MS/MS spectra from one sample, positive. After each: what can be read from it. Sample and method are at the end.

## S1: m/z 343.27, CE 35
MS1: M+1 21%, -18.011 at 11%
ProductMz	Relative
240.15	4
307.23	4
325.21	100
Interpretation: Best ion formula, uncertain: C20H39O2S+. This spectrum alone may not be enough to confirm it. Observed at 4010 s.

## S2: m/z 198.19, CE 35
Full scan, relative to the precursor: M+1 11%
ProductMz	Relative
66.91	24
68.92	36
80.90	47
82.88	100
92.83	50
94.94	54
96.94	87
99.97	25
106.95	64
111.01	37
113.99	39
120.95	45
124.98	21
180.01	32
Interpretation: Best ion formula, uncertain: C12H24NO+. This spectrum alone may not be enough to confirm it. Observed at 4010 s.

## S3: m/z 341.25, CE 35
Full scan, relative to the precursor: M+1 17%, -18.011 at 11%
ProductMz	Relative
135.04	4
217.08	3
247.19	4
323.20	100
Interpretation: Best ion formula, uncertain: C23H33O2+. This spectrum alone may not be enough to confirm it. Observed at 4013 s.

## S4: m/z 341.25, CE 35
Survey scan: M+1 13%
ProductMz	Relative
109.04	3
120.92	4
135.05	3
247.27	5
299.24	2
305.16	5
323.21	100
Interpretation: Best ion formula, uncertain: C23H33O2+. This spectrum alone may not be enough to confirm it. Observed at 4020 s.

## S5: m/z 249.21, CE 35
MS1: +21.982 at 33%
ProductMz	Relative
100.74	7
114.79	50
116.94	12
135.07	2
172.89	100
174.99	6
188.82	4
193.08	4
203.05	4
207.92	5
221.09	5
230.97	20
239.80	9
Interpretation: Best ion formula, uncertain: C13H29O4+. This spectrum alone may not be enough to confirm it. Observed at 4027 s.

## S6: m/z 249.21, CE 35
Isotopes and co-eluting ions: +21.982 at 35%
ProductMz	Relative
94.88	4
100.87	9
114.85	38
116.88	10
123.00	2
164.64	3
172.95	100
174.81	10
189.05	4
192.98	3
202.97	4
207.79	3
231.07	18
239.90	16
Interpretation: Best ion formula, uncertain: C13H29O4+. This spectrum alone may not be enough to confirm it. Observed at 4030 s.

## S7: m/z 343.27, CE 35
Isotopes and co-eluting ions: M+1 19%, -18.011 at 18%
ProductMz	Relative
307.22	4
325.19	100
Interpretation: Best ion formula, uncertain: C20H39O2S+. This spectrum alone may not be enough to confirm it. Observed at 4033 s.

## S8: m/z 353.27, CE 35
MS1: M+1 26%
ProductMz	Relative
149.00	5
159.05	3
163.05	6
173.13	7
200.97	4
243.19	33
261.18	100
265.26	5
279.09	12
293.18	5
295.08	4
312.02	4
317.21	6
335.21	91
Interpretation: Best ion formula, uncertain: C21H37O4+. This spectrum alone may not be enough to confirm it. Observed at 4053 s.

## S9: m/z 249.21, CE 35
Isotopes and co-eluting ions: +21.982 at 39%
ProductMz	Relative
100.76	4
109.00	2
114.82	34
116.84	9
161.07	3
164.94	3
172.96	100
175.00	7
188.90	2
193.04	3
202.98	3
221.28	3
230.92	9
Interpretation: Best ion formula, uncertain: C13H29O4+. This spectrum alone may not be enough to confirm it. Observed at 4057 s.

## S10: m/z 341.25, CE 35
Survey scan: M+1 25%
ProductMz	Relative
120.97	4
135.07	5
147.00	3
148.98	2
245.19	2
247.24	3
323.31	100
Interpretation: Best ion formula, uncertain: C23H33O2+. This spectrum alone may not be enough to confirm it. Observed at 4060 s.

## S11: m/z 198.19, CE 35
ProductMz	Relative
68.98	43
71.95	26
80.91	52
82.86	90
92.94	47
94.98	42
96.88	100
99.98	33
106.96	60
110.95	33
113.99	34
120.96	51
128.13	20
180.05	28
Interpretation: Best ion formula, uncertain: C12H24NO+. This spectrum alone may not be enough to confirm it. Observed at 4061 s.

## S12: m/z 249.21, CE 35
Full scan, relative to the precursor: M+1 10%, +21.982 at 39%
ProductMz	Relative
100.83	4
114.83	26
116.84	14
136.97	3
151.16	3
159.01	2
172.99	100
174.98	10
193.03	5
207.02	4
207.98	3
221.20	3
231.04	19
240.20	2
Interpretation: Best ion formula, uncertain: C13H29O4+. This spectrum alone may not be enough to confirm it. Observed at 4063 s.

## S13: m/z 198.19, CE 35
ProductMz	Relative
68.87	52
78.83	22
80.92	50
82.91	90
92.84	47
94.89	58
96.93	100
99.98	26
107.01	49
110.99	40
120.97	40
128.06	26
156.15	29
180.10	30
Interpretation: Best ion formula, uncertain: C12H24NO+. This spectrum alone may not be enough to confirm it. Observed at 4070 s.

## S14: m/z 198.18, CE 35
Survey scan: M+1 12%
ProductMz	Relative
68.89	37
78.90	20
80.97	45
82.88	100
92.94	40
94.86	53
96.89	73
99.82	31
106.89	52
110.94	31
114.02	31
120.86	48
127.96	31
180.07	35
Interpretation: Best ion formula, uncertain: C12H24NO+. This spectrum alone may not be enough to confirm it. Observed at 4076 s.

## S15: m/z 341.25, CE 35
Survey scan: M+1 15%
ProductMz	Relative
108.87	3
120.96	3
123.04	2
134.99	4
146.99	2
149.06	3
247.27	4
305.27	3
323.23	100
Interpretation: Best ion formula, uncertain: C23H33O2+. This spectrum alone may not be enough to confirm it. Observed at 4082 s.

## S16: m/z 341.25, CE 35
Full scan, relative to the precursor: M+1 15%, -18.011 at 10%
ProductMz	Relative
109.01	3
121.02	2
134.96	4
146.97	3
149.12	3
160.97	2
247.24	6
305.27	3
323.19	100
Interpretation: Best ion formula, uncertain: C23H33O2+. This spectrum alone may not be enough to confirm it. Observed at 4085 s.

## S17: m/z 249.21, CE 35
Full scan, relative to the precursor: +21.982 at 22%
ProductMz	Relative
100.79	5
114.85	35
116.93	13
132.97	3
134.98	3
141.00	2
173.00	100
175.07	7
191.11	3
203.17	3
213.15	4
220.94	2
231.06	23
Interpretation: Best ion formula, uncertain: C13H29O4+. This spectrum alone may not be enough to confirm it. Observed at 4086 s.

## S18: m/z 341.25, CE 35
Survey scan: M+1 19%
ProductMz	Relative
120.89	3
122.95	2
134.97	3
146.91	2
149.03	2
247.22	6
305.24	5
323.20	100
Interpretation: Best ion formula, uncertain: C23H33O2+. This spectrum alone may not be enough to confirm it. Observed at 4089 s.

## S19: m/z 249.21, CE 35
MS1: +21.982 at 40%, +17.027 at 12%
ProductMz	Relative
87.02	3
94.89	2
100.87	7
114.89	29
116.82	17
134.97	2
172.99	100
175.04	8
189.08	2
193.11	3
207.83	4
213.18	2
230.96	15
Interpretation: Best ion formula, uncertain: C13H29O4+. This spectrum alone may not be enough to confirm it. Observed at 4093 s.

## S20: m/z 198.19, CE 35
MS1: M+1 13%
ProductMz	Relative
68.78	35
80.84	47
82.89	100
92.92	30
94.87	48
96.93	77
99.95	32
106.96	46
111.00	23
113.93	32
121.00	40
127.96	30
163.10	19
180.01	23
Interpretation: Best ion formula, uncertain: C12H24NO+. This spectrum alone may not be enough to confirm it. Observed at 4097 s.

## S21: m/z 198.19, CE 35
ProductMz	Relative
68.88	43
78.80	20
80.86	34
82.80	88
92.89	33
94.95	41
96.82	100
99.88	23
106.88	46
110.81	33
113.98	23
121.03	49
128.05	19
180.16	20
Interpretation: Best ion formula, uncertain: C12H24NO+. This spectrum alone may not be enough to confirm it. Observed at 4101 s.

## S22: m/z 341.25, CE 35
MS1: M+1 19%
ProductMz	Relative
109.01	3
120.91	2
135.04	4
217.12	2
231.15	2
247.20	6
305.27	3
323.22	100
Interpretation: Best ion formula, uncertain: C23H33O2+. This spectrum alone may not be enough to confirm it. Observed at 4114 s.

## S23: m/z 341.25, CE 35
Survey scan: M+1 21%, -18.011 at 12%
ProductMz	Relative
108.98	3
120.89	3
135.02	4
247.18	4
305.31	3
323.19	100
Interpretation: Best ion formula, uncertain: C23H33O2+. This spectrum alone may not be enough to confirm it. Observed at 4117 s.

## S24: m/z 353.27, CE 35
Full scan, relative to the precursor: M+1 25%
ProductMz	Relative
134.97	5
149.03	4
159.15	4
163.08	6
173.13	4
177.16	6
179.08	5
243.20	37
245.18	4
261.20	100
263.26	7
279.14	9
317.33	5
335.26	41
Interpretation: A weak lead: MG 18:3, C21H36O4, [M+H]+. This spectrum alone may not be enough to confirm it. Estimated probability 0.53. Observed at 4123 s.

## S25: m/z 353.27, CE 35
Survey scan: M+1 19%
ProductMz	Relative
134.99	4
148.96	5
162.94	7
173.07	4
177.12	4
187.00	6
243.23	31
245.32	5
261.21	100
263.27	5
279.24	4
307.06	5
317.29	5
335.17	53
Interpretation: Best ion formula, uncertain: C21H37O4+. This spectrum alone may not be enough to confirm it. Observed at 4126 s.

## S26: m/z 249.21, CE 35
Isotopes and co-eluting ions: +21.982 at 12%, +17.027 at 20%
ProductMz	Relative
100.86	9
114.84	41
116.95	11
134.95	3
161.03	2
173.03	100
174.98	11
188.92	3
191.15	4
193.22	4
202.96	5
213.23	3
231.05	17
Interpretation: Best ion formula, uncertain: C13H29O4+. This spectrum alone may not be enough to confirm it. Observed at 4127 s.

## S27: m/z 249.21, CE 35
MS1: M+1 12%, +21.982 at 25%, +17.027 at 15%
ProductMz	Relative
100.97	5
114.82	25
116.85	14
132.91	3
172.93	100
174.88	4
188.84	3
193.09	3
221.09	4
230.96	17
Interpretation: Best ion formula, uncertain: C13H29O4+. This spectrum alone may not be enough to confirm it. Observed at 4134 s.

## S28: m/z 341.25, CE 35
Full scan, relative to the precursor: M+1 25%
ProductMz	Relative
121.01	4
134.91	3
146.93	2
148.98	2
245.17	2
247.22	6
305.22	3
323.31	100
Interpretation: Best ion formula, uncertain: C23H33O2+. This spectrum alone may not be enough to confirm it. Observed at 4141 s.

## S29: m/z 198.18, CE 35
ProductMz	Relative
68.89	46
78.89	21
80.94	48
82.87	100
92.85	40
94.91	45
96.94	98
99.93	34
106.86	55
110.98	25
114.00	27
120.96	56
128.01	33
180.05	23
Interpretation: Best ion formula, uncertain: C12H24NO+. This spectrum alone may not be enough to confirm it. Observed at 4142 s.

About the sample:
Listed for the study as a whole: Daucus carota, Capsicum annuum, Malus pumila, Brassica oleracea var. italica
Acquired on: LTQ-FT (Thermo Fisher Scientific)
Sample metadata: tissue: fruit; isolate: KDRI2022_SE62_KP014; organism: Cucurbita maxima
Title: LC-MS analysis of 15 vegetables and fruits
